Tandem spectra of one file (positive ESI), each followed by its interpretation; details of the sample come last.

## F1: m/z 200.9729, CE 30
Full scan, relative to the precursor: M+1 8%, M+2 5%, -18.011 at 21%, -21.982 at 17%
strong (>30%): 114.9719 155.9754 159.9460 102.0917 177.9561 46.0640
Reads as inorganic or metal-containing ion. Estimated probability 0.80. Retention 1.7 min.

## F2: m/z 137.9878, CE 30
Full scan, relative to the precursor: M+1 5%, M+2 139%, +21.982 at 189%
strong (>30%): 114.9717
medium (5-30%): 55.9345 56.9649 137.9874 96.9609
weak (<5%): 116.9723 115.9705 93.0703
Reads as inorganic or metal-containing ion. Estimated probability 0.80. Retention 1.7 min.

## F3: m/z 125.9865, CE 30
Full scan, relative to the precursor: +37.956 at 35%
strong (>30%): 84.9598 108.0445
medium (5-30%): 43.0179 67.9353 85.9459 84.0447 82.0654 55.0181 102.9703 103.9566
Reads as inorganic or metal-containing ion. Estimated probability 0.80. Retention 1.7 min.

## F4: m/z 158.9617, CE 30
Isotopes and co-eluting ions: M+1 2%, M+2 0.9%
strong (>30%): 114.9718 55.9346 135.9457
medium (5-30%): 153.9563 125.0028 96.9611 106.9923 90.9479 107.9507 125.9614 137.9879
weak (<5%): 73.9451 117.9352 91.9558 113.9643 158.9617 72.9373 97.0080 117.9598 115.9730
Reads as inorganic or metal-containing ion. Estimated probability 0.80. Retention 1.7 min.

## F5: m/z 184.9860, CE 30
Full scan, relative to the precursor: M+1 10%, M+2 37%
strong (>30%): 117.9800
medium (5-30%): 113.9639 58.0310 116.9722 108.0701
Reads as inorganic or metal-containing ion. Estimated probability 0.65. Retention 1.7 min.

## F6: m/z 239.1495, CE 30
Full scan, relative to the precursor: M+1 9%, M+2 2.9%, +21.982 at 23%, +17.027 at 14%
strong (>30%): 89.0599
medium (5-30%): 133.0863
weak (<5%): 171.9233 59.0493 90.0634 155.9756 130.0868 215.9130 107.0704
[M+H]+ of C10H22O6, probably pentaethylene glycol, OCCOCCOCCOCCOCCO. Estimated probability 0.87. Retention 1.7 min.
Structure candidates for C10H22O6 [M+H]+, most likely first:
  pentaethylene glycol, OCCOCCOCCOCCOCCO: 0.87
  none of these: 0.13
Annotated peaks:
  59.0493 C3H7O+
  89.0599 C4H9O2+
  133.0863 C6H13O3+

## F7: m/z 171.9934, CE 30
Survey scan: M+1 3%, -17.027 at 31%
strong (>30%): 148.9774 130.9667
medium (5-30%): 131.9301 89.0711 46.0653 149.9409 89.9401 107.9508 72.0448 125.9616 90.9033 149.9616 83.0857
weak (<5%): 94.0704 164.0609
Reads as inorganic or metal-containing ion. Estimated probability 0.80. Retention 1.7 min.

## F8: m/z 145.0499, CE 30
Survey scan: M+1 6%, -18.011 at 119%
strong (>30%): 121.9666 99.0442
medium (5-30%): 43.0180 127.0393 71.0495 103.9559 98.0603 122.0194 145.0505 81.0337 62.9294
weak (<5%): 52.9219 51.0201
The ion is C6H9O4+. Much of the strong signal is not assigned to this ion. Retention 1.7 min.

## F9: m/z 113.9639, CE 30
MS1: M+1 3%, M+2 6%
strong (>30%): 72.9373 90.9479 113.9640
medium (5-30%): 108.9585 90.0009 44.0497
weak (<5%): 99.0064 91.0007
Probably not a sample metabolite as such: iron adduct ion, FeC2H4NO+. Estimated probability 0.97. Retention 1.7 min.

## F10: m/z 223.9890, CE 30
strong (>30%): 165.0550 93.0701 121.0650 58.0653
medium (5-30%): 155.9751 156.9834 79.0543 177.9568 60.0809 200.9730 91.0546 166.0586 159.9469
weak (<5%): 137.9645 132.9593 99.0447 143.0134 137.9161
Unknown. The spectrum may be mixed. Retention 1.7 min.

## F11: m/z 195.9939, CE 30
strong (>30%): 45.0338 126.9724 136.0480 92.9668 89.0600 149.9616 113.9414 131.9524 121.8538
Reads as inorganic or metal-containing ion. This scan alone may not settle the call. Estimated probability 0.78. Retention 1.7 min.

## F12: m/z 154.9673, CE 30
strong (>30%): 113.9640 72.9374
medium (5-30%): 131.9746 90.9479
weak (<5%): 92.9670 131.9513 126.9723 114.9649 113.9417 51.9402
Reads as inorganic or metal-containing ion. Estimated probability 0.80. The spectrum may be mixed. Retention 1.7 min.

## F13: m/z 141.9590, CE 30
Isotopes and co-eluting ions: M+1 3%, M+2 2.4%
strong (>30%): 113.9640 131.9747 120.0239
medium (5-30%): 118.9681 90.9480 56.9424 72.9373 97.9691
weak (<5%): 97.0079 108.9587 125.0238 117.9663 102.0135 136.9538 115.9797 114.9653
Reads as inorganic or metal-containing ion. Estimated probability 0.80. Retention 1.7 min.

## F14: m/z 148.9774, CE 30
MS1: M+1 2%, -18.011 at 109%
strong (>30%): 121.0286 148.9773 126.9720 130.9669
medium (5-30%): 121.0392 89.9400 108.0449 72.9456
Probably not a sample metabolite as such: iron adduct ion, FeC3H6N2Na+. Estimated probability 0.95. Retention 1.7 min.

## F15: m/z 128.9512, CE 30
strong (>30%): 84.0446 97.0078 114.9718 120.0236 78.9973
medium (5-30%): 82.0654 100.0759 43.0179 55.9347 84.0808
Ion formula probably C2H3Cl2O2+. This spectrum alone may not be enough to confirm it. Much of the strong signal is not assigned to this ion. Retention 1.7 min.

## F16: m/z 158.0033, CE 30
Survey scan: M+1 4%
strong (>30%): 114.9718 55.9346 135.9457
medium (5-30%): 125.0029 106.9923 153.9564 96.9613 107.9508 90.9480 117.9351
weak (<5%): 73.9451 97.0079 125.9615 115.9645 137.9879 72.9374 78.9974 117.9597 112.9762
Reads as inorganic or metal-containing ion. Estimated probability 0.80. Retention 1.8 min.

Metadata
Acquired on: Thermo Orbitrap Exploris 120
Study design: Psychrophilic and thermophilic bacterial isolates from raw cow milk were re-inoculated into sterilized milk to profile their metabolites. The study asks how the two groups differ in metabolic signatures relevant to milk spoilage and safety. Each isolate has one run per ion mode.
Material: sterilized milk culture
Treatment: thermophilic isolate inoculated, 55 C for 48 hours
Strain: isolate FR1
Method: positive ion mode
Group: thermophile
Title: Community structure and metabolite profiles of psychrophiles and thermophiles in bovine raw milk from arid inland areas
